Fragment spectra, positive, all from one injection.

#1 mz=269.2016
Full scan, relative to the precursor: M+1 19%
[184.0998,100%][C12H12N2+•] [185.1076,42%][C12H13N2+ (C6H12 lost)] [269.2012,28%][C18H25N2+ (precursor)] [80.9478,3%]
Call: Likely 6PPD, CC(C)CC(C)Nc1ccc(Nc2ccccc2)cc1 (C18H24N2, [M+H]+). Class: Organonitrogen compounds. (p = 0.72). RT = 1.2 min Collision energy 30.
Structure candidates for C18H24N2 [M+H]+, most likely first: 6PPD, CC(C)CC(C)Nc1ccc(Nc2ccccc2)cc1 72%; N-(4-Methylpentan-2-yl)-N-phenylbenzene-1,4-diamine, CC(C)CC(C)N(c1ccccc1)c1ccc(N)cc1 20%; none of these 8%

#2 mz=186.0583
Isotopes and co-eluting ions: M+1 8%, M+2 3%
[186.0583,100%][C8H12NO2S+ (precursor)] [106.0653,6%][C7H8N+ (CH4O2S lost)] [168.0477,2%][C8H10NOS+ (H2O lost)] [93.0574,1%][C6H7N+•]
Call: Best ion formula, uncertain: C8H12NO2S+. The call may need more than this one scan. (p = 0.58). RT = 1.2 min Collision energy 30.

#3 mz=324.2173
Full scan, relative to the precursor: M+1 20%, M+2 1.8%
[149.0236,100%][C8H5O3+] [205.0868,11%] [217.8493,4%] [217.8694,3%] [80.9483,2%]
Call: Likely formula C18H26O4 ([M+NH4]+, ion C18H30NO4+). Class: Benzene and substituted derivatives. (p = 0.98). RT = 1.2 min Collision energy 30.
Structure candidates for C18H26O4 [M+NH4]+, most likely first: 1-O-butyl 2-O-hexyl benzene-1,2-dicarboxylate, CCCCCCOC(=O)c1ccccc1C(=O)OCCCC 12%; none of these 88%

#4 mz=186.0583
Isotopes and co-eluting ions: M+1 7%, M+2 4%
[186.0583,100%][C8H12NO2S+ (precursor)] [106.0653,7%][C7H8N+ (CH4O2S lost)] [168.0480,2%][C8H10NOS+ (H2O lost)] [93.0575,1%][C6H7N+•]
Call: Best ion formula, uncertain: C8H12NO2S+. The call may need more than this one scan. (p = 0.67). RT = 1.3 min Collision energy 30.

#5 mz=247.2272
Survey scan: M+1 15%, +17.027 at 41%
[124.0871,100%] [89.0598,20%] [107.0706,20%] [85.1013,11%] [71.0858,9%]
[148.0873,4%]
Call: Ion formula C14H31O3+; adduct and structure open. A better scan would help confirm this. RT = 1.3 min Collision energy 30.

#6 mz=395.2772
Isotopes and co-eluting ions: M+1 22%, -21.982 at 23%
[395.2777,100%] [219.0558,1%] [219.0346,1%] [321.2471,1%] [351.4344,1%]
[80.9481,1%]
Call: Ion formula C21H40NaO5+; adduct and structure open. Another ion of the same compound would help confirm this. RT = 1.3 min Collision energy 30.

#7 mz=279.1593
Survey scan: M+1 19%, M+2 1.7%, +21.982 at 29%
[149.0235,100%][C8H5O3+] [80.9480,3%]
Call: Tentatively Dibutyl phthalate, CCCCOC(=O)c1ccccc1C(=O)OCCCC or a related isomer (C16H22O4, [M+H]+). Class: Benzene and substituted derivatives. (p = 0.52). RT = 1.3 min Collision energy 30.
Structure candidates for C16H22O4 [M+H]+, most likely first: Dibutyl phthalate, CCCCOC(=O)c1ccccc1C(=O)OCCCC 46%; Octyl hydrogen phthalate, CCCCCCCCOC(=O)c1ccccc1C(=O)O 4%; Diisobutyl phthalate, CC(C)COC(=O)c1ccccc1C(=O)OCC(C)C 4%; none of these 46%

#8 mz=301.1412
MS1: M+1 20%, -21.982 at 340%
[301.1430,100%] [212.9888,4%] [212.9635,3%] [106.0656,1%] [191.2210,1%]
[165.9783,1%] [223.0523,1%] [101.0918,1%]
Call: Ion formula C16H22NaO4+; adduct and structure open. Another ion of the same compound would help confirm this. RT = 1.3 min Collision energy 30.

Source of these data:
Species: Arabidopsis thaliana
Acquired on: Thermo Q Exactive HF hybrid Orbitrap
Sample: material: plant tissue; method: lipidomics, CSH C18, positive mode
Data set: Arabidopsis Nit1 knockout metabolomics
Repository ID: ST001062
